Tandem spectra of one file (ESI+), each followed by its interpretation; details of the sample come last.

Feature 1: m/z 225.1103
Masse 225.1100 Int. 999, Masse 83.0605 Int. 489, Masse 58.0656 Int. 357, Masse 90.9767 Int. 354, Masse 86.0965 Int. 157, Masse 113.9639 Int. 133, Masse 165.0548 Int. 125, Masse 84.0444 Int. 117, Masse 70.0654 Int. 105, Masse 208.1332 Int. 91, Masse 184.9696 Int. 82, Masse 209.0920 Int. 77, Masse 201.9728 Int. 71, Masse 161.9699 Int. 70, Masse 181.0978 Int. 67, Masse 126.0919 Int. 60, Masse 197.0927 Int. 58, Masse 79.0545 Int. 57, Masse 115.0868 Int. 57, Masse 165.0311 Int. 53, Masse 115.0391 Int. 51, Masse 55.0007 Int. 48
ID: Small ions: 115.0868 C5H11N2O+, 115.0391 C5H7O3+, 86.0965 C5H12N+, 83.0605 C4H7N2+, 70.0654 C4H8N+, 58.0656 C3H8N+. Often a marker: 86.0965 (leucine or isoleucine immonium), 70.0654 (proline immonium); isomers are possible. Formula: undetermined. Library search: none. RT 0.5 min.

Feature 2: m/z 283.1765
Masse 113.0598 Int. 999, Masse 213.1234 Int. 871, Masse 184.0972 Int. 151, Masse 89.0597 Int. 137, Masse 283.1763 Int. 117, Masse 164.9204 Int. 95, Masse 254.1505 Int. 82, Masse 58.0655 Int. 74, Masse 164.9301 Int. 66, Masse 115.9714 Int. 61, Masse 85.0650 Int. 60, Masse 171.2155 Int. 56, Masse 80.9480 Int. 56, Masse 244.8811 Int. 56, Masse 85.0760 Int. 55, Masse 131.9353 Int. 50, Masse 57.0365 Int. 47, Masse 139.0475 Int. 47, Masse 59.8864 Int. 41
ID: Ion formula probably C13H23N4O3+. RT 1.5 min.
Fragment ions: 58.0655: C3H8N+ | 85.0650: C5H9O+ (C8H14N4O2 lost) | 85.0760: C4H9N2+ (C9H14N2O3 lost) | 113.0598: C6H9O2+ (C7H14N4O lost) | 184.0972: C9H14NO3+ (C4H9N3 lost) | 213.1234: C10H17N2O3+ (C3H6N2 lost) | 254.1505: C12H20N3O3+ (CH3N lost) | 283.1763: C13H23N4O3+ (precursor)

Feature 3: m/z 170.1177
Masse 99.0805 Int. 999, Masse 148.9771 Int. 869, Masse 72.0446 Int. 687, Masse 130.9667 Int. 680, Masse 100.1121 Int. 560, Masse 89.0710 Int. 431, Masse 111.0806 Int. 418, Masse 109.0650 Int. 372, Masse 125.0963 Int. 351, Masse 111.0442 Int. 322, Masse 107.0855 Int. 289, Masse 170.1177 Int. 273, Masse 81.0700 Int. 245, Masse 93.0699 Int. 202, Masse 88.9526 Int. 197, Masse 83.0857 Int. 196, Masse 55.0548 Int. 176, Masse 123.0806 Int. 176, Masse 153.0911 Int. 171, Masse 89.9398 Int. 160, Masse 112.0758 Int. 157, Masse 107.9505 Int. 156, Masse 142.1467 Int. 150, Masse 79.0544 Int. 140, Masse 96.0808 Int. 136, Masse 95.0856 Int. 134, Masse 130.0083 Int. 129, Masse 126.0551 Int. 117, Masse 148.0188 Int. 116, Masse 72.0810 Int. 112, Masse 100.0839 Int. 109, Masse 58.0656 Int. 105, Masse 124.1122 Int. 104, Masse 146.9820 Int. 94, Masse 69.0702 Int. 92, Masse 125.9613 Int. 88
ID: Ion formula probably C9H16NO2+. RT 2.1 min.
Fragment ions: 55.0548: C4H7+ (C5H9NO2 lost) | 58.0656: C3H8N+ (C6H8O2 lost) | 69.0702: C5H9+ (C4H7NO2 lost) | 72.0446: C3H6NO+ (C6H10O lost) | 72.0810: C4H10N+ (C5H6O2 lost) | 79.0544: C6H7+ (C3H9NO2 lost) | 81.0700: C6H9+ (C3H7NO2 lost) | 83.0857: C6H11+ (C3H5NO2 lost) | 93.0699: C7H9+ (C2H7NO2 lost) | 95.0856: C7H11+ (C2H5NO2 lost) | 96.0808: C6H10N+ (C3H6O2 lost) | 99.0805: C6H11O+ (C3H5NO lost) | 100.1121: C6H14N+ (C3H2O2 lost) | 107.0855: C8H11+ (CH5NO2 lost) | 109.0650: C7H9O+ (C2H7NO lost) | 111.0442: C6H7O2+ (C3H9N lost) | 111.0806: C7H11O+ (C2H5NO lost) | 112.0758: C6H10NO+ (C3H6O lost) | 123.0806: C8H11O+ (CH5NO lost) | 124.1122: C8H14N+ (CH2O2 lost) | 125.0963: C8H13O+ (CH3NO lost) | 126.0551: C6H8NO2+ (C3H8 lost) | 153.0911: C9H13O2+ (NH3 lost) | 170.1177: C9H16NO2+ (precursor)

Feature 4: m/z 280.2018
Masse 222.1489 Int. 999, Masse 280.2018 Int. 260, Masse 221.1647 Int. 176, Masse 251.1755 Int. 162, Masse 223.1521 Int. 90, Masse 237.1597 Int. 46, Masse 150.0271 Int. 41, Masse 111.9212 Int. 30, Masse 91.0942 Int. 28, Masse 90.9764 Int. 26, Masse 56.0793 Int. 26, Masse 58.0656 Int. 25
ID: Ion formula probably C15H26N3O2+. RT 2.2 min.
Fragment ions: 221.1647: C13H21N2O+ (C2H5NO lost) | 222.1489: C13H20NO2+ (C2H6N2 lost) | 237.1597: C13H21N2O2+ (C2H5N lost) | 251.1755: C14H23N2O2+ (CH3N lost) | 280.2018: C15H26N3O2+ (precursor)

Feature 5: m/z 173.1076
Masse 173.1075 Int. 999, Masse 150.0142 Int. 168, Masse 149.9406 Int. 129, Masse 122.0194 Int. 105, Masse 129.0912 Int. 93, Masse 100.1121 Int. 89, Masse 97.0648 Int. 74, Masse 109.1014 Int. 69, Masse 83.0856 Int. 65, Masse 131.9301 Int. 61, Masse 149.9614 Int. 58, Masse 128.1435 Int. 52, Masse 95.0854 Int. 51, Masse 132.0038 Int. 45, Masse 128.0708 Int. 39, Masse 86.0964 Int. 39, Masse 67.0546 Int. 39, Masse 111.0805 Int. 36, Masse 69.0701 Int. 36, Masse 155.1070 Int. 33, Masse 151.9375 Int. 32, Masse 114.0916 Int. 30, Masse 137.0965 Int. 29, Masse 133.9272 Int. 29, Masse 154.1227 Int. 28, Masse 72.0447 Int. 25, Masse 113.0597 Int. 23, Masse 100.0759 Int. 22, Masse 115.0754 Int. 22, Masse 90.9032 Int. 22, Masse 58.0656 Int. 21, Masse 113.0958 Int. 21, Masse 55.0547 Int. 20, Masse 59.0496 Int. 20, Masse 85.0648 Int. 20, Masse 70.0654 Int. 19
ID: Ion formula probably C11H13N2+. The call may need more than this one scan. RT 2.3 min.

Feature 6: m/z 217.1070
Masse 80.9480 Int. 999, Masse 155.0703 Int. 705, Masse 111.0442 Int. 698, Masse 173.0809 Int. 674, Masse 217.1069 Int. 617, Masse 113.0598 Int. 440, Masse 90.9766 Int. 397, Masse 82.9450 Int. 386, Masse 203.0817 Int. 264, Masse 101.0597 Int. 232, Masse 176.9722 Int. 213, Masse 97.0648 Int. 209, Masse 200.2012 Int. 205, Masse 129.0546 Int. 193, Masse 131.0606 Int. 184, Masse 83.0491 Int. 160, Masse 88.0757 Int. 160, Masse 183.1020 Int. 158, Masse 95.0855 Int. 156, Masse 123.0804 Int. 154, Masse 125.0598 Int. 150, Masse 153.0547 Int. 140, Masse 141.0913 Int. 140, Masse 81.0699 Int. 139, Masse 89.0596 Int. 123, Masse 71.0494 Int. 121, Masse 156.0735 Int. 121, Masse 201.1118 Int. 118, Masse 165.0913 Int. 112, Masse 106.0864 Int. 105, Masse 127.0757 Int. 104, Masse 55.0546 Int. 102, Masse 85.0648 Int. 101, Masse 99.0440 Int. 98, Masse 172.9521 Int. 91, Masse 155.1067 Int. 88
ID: Ion formula probably C9H14N4NaO+. RT 3.0 min.

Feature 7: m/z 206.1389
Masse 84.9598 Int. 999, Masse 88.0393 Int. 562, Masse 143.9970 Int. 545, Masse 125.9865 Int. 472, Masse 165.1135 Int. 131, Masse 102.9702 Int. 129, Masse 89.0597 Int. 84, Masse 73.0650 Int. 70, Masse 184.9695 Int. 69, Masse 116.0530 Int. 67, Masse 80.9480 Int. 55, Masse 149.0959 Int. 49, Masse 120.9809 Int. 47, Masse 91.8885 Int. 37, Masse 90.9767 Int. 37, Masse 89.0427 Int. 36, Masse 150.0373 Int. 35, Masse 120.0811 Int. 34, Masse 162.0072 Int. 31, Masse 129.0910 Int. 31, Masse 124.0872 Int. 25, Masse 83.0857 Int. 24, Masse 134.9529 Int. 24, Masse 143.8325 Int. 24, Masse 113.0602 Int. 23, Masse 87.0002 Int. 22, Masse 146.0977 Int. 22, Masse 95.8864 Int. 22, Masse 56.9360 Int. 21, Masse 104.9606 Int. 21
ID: Ion formula C9H20NO4+; adduct and structure open. Much of the strong signal is not assigned to this ion. RT 3.1 min.

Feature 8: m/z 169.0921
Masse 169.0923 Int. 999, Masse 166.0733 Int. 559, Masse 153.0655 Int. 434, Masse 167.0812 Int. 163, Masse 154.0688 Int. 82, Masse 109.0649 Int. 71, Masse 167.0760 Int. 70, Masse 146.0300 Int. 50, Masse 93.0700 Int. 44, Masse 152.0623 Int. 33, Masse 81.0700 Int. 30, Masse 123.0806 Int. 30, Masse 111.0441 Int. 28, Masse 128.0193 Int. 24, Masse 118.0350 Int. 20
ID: Small ions: 93.0700 C7H9+. Formula: undetermined. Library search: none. RT 3.4 min.

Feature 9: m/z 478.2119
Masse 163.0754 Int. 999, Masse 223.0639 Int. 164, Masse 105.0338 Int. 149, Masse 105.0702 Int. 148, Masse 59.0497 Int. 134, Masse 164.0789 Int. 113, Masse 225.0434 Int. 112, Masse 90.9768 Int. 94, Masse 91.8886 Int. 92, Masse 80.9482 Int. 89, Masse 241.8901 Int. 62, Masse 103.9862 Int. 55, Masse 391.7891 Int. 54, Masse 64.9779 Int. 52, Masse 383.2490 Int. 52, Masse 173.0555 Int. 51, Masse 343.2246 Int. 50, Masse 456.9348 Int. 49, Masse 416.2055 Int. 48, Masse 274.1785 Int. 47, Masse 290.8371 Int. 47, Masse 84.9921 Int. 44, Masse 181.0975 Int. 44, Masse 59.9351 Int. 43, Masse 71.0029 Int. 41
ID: Small ions: 173.0555 C6H9N2O4+, 105.0702 C8H9+, 59.0497 C3H7O+. Formula: undetermined. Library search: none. RT 6.3 min.

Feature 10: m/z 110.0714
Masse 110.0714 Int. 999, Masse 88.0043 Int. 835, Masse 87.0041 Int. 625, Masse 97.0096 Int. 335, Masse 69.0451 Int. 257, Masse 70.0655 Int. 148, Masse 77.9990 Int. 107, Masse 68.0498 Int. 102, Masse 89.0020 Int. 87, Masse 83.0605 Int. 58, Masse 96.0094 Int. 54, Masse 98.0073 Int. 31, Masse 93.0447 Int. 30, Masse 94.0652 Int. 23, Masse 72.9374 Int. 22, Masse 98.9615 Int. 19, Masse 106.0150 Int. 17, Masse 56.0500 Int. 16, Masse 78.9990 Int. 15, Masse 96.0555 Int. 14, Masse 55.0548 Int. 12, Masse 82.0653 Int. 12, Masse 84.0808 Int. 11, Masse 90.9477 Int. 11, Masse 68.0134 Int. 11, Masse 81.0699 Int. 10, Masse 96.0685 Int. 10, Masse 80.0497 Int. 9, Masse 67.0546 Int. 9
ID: Ion formula C5H8N3+; adduct and structure open. May be an in-source fragment. Much of the strong signal is not assigned to this ion. RT 6.7 min.

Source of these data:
This injection: blank injection
